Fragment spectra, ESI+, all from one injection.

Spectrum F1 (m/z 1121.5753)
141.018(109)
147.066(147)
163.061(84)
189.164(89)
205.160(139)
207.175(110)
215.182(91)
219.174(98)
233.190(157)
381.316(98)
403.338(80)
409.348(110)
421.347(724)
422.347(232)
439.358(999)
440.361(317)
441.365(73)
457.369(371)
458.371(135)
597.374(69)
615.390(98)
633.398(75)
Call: Tentatively CC1OC(OC2C(OC3C(OC4CCC5(C)C(CCC6(C)C5CC=C5C7CC(C)(C)C(O)C(OC8OC(CO)C(O)C(O)C8O)C7(C)CCC56C)C4(C)CO)OC(C(=O)O)C(O)C3O)OC(CO)C(O)C2O)C(O)C(O)C1O or a related isomer (C54H88O24, [M+H]+). Retention time: 4.4 min.
Peak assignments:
- 147.066 C6H11O4+
- 163.061 C6H11O5+
- 189.164 C14H21+
- 205.160 C14H21O+
- 207.175 C14H23O+
- 215.182 C16H23+
- 219.174 C15H23O+
- 381.316 C27H41O+
- 403.338 C30H43+
- 409.348 C29H45O+
- 421.347 C30H45O+
- 439.358 C30H47O2+
- 457.369 C30H49O3+

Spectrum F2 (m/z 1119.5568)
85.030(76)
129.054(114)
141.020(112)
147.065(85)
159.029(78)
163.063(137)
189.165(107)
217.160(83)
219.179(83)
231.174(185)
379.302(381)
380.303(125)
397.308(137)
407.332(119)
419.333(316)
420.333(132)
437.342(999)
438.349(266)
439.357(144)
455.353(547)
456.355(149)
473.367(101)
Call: Ion C54H87O24+, likely [M+H]+ of C54H86O24; structure open. Retention time: 4.7 min.
Peak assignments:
- 85.030 C4H5O2+
- 141.020 C6H5O4+
- 189.165 C14H21+
- 217.160 C15H21O+
- 379.302 C27H39O+
- 407.332 C29H43O+
- 419.333 C30H43O+
- 437.342 C30H45O2+
- 439.357 C30H47O2+
- 455.353 C30H47O3+
- 473.367 C30H49O4+
Possible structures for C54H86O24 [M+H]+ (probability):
- CC1OC(OC2C(OC3C(OC4CCC5(C)C(CCC6(C)C5CC=C5C7CC(C)(COC8OC(CO)C(O)C(O)C8O)CC(=O)C7(C)CCC56C)C4(C)CO)OC(C(=O)O)C(O)C3O)OC(CO)C(O)C2O)C(O)C(O)C1O 0.18
- other 0.82

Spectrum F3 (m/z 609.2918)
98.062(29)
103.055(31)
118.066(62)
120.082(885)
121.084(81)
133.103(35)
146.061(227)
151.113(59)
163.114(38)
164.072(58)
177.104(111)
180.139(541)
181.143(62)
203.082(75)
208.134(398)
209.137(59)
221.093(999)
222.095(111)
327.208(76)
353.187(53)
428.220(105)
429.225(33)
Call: By mass alone: 120.082 C8H10N+, 118.066 C8H8N+. Possible markers: 120.082 (phenylalanine immonium). No formula scored well. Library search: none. Retention time: 5.0 min.

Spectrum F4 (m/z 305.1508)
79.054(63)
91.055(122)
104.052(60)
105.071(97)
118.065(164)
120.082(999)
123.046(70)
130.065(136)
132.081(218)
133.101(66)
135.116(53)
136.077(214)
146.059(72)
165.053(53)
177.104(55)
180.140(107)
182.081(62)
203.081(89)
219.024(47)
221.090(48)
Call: Ion formula probably C16H21N2O4+. Retention time: 5.0 min.
Peak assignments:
- 79.054 C6H7+
- 91.055 C7H7+
- 105.071 C8H9+
- 118.065 C8H8N+
- 120.082 C8H10N+
- 123.046 C7H7O2+
- 130.065 C9H8N+
- 132.081 C9H10N+
- 133.101 C10H13+
- 136.077 C8H10NO+
- 177.104 C10H13N2O+
- 180.140 C11H18NO+

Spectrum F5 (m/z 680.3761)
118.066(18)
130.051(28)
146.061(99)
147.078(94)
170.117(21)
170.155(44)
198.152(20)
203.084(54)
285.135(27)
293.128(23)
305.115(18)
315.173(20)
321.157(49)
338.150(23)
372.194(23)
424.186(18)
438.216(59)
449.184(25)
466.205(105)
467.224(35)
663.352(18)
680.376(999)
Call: Mass differences fit NH3 to 663.352. By mass alone: 130.051 C5H8NO3+, 118.066 C8H8N+. No formula scored well. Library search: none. Retention time: 5.1 min.

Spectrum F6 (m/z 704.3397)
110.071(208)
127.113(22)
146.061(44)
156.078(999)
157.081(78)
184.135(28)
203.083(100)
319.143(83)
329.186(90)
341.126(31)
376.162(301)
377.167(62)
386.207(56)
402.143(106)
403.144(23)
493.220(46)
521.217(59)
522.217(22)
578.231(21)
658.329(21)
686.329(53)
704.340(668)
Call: By mass alone: 110.071 C5H8N3+. Possible markers: 110.071 (histidine immonium). Formula candidates: C35H50N3O12+ (score 0.21, explains 95%). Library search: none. Retention time: 5.2 min.

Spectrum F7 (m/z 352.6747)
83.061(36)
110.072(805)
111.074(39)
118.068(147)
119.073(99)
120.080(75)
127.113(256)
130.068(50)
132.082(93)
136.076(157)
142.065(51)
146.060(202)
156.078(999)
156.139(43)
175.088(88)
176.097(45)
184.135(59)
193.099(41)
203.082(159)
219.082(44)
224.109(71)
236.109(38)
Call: By mass alone: 132.082 C9H10N+, 127.113 C8H15O+. No formula scored well. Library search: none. Retention time: 5.2 min.

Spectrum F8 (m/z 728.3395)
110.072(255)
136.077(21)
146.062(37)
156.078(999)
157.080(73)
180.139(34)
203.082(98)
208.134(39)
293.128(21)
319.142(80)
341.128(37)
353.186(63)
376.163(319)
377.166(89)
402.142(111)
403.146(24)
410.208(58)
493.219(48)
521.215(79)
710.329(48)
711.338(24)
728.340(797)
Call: Ion formula probably C38H46N7O8+. Retention time: 5.3 min.
Peak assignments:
- 110.072 C5H8N3+
- 156.078 C6H10N3O2+
- 203.082 C11H11N2O2+
- 353.186 C16H25N4O5+
- 376.163 C17H22N5O5+
- 728.340 precursor

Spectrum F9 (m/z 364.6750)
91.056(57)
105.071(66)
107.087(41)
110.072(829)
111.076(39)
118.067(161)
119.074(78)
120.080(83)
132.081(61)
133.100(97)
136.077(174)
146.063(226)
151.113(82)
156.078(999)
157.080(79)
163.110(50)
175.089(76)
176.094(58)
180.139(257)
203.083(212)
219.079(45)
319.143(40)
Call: By mass alone: 151.113 C10H15O+, 132.081 C9H10N+, 118.067 C8H8N+, 105.071 C8H9+, 91.056 C7H7+. No formula scored well. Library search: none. Retention time: 5.3 min.

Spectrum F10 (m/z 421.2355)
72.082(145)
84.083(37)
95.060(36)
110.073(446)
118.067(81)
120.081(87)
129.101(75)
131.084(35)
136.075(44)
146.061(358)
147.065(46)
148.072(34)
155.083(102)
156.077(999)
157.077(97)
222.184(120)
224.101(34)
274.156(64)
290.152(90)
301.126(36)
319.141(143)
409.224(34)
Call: By mass alone: 157.077 C10H9N2+, 156.077 C6H10N3O2+, 118.067 C8H8N+, 72.082 C4H10N+. No formula scored well. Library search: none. Retention time: 5.3 min.

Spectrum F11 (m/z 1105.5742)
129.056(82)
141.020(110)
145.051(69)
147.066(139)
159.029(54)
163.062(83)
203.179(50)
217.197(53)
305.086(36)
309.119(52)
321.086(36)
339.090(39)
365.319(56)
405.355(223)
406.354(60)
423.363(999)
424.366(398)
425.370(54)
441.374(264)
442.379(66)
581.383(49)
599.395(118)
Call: Tentatively CC1OC(OC2C(OC3C(OC4C(OC5CCC6(C)C(CCC7(C)C6CC=C6C8CC(C)(C)CC(O)C8(C)CCC67C)C5(C)CO)OC(C(=O)O)C(O)C4O)OC(CO)C(O)C3O)OC(CO)C(O)C2O)C(O)C(O)C1O or a related isomer (C54H88O23, [M+H]+). Class: Prenol lipids. Retention time: 5.3 min.
Peak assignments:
- 129.056 C6H9O3+
- 141.020 C6H5O4+
- 145.051 C6H9O4+
- 147.066 C6H11O4+
- 159.029 C6H7O5+
- 163.062 C6H11O5+
- 217.197 C16H25+
- 309.119 C12H21O9+
- 405.355 C30H45+
- 423.363 C30H47O+
- 441.374 C30H49O2+
Possible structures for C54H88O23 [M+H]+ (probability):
- Primulic acid, CC1OC(OC2C(OC3CCC4(C)C(CCC5(C)C4CC=C4C6CC(C)(C)CCC6(CO)C(O)CC45C)C3(C)C)OC(C(=O)O)C(OC3OC(COC4OC(CO)C(O)C(O)C4O)C(O)C(O)C3O)C2O)C(O)C(O)C1O 0.09
- CC1OC(OC2C(OC3OC(CO)C(O)C(O)C3OC3OC(CO)C(O)C(O)C3O)OC(C(=O)OC3CCC4(C)C(CCC5(C)C4CC=C4C6CC(C)(C)CCC6(CO)C(O)CC45C)C3(C)C)C(O)C2O)C(O)C(O)C1O 0.07
- CC1OC(OC2C(OC3C(OC4C(OC5CCC6(C)C(CCC7(C)C6CC=C6C8CC(C)(C)CC(O)C8(C)CCC67C)C5(C)CO)OC(C(=O)O)C(O)C4O)OC(CO)C(O)C3O)OC(CO)C(O)C2O)C(O)C(O)C1O 0.05
- Comploside II, CC1OC(OC2C(OC3C(OC4CCC5(C)C(CCC6(C)C5CC=C5C7CC(C)(C)CC(OC8OC(CO)C(O)C(O)C8O)C7(C)CCC56C)C4(C)CO)OC(C(=O)O)C(O)C3O)OC(CO)C(O)C2O)C(O)C(O)C1O 0.05
- other 0.74

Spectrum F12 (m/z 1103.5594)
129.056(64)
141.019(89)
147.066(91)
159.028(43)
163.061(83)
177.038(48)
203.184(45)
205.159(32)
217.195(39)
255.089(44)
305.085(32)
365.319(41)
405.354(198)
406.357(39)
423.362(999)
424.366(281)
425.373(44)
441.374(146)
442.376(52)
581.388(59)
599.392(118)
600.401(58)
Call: Composition C54H87O23+; not identified further. Retention time: 5.4 min.

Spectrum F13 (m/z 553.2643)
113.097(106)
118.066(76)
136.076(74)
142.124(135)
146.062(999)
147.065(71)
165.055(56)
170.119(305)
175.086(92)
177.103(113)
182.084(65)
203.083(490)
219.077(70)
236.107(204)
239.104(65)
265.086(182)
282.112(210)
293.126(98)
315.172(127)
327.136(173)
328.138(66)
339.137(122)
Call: By mass alone: 142.124 C8H16NO+, 118.066 C8H8N+. No formula scored well. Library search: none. Retention time: 5.4 min.

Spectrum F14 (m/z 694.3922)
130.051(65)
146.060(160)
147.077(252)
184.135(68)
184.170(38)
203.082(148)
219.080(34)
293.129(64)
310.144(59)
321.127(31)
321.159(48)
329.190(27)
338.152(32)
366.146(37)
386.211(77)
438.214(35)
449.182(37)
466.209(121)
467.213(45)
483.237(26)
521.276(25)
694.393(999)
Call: By mass alone: 130.051 C5H8NO3+. Formula candidates: C35H56N3O11+ (score 0.16, explains 100%). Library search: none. Retention time: 5.4 min.

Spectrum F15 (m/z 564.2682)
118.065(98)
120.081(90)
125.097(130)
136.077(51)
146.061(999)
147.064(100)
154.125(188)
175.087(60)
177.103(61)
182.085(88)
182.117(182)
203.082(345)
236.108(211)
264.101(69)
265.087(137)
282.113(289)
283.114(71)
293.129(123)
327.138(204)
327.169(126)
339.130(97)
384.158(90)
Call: By mass alone: 154.125 C9H16NO+, 136.077 C8H10NO+, 125.097 C8H13O+, 120.081 C8H10N+, 118.065 C8H8N+. No formula scored well. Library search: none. Retention time: 5.4 min.

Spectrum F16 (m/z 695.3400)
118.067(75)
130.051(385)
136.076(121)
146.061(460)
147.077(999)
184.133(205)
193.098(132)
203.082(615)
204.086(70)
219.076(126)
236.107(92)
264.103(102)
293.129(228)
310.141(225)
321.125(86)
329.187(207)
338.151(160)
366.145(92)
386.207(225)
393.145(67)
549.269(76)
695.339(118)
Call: By mass alone: 147.077 C5H11N2O3+, 130.051 C5H8NO3+, 118.067 C8H8N+. No formula scored well. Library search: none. Retention time: 5.4 min.

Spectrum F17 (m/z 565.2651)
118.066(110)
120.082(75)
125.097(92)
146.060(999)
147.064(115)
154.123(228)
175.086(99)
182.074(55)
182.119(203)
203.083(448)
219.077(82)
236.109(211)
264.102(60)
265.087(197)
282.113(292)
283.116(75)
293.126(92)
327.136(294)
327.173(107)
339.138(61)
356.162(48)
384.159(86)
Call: By mass alone: 120.082 C8H10N+, 118.066 C8H8N+. No formula scored well. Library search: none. Retention time: 5.5 min.

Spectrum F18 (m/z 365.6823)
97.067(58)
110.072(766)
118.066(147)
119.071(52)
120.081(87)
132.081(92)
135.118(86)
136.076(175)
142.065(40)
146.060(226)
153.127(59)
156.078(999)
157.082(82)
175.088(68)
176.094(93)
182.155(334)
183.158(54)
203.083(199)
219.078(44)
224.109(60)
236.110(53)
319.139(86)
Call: By mass alone: 135.118 C10H15+, 132.081 C9H10N+, 120.081 C8H10N+, 118.066 C8H8N+. No formula scored well. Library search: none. Retention time: 5.5 min.

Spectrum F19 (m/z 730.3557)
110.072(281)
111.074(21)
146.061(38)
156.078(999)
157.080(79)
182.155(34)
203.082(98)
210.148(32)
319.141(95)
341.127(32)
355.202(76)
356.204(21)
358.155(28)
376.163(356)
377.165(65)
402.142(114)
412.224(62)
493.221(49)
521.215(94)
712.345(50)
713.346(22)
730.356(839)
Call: Formula candidates: C37H52N3O12+ (score 0.08, explains 90%). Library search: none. Retention time: 5.5 min.

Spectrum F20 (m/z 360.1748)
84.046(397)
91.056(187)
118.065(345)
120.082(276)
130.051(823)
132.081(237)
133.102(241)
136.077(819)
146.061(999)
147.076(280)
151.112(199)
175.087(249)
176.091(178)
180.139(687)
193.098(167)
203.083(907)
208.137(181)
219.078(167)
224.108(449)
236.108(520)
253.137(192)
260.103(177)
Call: Reads as metal adduct ion. Retention time: 5.5 min.

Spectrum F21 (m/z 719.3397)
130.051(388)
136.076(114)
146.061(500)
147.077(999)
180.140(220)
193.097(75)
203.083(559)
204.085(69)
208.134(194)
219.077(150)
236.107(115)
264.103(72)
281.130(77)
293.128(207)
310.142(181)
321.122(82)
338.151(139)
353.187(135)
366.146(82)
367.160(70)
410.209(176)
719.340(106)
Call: By mass alone: 147.077 C5H11N2O3+, 130.051 C5H8NO3+. No formula scored well. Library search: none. Retention time: 5.6 min.

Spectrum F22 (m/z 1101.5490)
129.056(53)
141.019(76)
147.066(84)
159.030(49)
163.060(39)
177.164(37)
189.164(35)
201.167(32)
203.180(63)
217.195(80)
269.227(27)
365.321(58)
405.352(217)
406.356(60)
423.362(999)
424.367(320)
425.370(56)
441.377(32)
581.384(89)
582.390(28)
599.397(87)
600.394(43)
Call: Ion formula probably C54H85O23+. Retention time: 5.6 min.
Peak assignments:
- 129.056 C6H9O3+
- 141.019 C6H5O4+
- 147.066 C6H11O4+
- 159.030 C6H7O5+
- 203.180 C15H23+
- 365.321 C27H41+
- 405.352 C30H45+
- 423.362 C30H47O+

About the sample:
Source given for the study: food metagenome
Instrument: maXis
Preparation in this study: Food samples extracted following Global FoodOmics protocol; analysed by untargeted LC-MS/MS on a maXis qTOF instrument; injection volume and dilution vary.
Material: lentil_red
Dataset: GFOP - subsets - Qemistree
Accession: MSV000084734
